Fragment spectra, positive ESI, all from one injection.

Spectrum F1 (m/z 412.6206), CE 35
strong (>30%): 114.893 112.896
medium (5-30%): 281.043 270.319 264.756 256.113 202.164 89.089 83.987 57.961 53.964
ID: Reads as inorganic or metal-containing ion. A better scan would help confirm this. Estimated probability 0.78. RT = 0.3 min

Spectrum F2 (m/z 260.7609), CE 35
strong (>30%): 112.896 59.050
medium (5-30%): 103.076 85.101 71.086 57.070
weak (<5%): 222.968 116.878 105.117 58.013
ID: By mass alone: 59.050 C3H7O+, 57.070 C4H9+. The spectrum may be mixed. RT = 0.3 min

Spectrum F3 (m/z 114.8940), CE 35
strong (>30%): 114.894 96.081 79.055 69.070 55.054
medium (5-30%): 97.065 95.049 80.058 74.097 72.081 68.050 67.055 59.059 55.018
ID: No annotation. RT = 0.3 min

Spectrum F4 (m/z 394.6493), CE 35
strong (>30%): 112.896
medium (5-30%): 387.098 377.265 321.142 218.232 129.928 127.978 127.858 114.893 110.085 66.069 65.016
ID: Reads as inorganic or metal-containing ion. A better scan would help confirm this. Estimated probability 0.78. RT = 0.4 min

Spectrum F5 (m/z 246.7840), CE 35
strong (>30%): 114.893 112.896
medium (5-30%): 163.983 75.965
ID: Reads as inorganic or metal-containing ion. A better scan would help confirm this. Estimated probability 0.78. RT = 0.4 min

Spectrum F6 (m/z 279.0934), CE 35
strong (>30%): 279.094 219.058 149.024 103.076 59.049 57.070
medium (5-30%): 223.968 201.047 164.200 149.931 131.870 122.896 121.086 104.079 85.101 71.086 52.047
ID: Tentative composition C18H16OP+. The spectrum may be mixed. RT = 0.4 min

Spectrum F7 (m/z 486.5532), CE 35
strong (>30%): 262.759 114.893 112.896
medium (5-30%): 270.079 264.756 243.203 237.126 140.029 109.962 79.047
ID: Reads as inorganic or metal-containing ion. Estimated probability 0.80. RT = 0.4 min

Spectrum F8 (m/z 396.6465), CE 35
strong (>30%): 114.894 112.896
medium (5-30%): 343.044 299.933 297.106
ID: Reads as inorganic or metal-containing ion. Estimated probability 0.65. RT = 0.4 min

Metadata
Organism: Vibrio cholerae
Mass spectrometer: Thermo Fusion Orbitrap
Genotype: wild type
Strain: N16961 background
Method: hilic pos
Material: bacterial cells
Run details: sample source: Bacterial origin
Project: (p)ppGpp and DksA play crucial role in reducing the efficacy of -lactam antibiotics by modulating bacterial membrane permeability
